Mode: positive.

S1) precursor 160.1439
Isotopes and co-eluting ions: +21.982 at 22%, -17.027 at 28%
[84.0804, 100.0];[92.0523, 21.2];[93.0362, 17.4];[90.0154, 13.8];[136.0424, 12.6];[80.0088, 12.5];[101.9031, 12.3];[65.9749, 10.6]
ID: Composition C7H18N3O+; not identified further. This scan alone may not settle the call. Much of the strong signal is not assigned to this ion. RT = 11.4 min Collision energy 35.

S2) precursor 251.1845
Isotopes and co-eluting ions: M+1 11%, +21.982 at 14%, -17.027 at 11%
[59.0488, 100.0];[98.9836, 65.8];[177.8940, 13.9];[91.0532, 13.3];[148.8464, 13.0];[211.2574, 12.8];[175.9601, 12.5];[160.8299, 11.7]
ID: Composition C12H27O5+; not identified further. This scan alone may not settle the call. Much of the strong signal is not assigned to this ion. RT = 11.4 min Collision energy 35.

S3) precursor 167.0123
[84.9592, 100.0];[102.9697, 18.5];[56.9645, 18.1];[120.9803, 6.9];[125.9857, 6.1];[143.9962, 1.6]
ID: Likely inorganic or metal-containing ion. RT = 11.4 min Collision energy 35.

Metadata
Source: Homo sapiens
Instrument: Obitrap ID-X Tribrid
Run details: clinical group: deceased body donor; decomposition stage: Fresh; method: HILIC, positive ESI, metabolomics; time: 2-10 days (fresh, pre-placement); material: tibial bone
Data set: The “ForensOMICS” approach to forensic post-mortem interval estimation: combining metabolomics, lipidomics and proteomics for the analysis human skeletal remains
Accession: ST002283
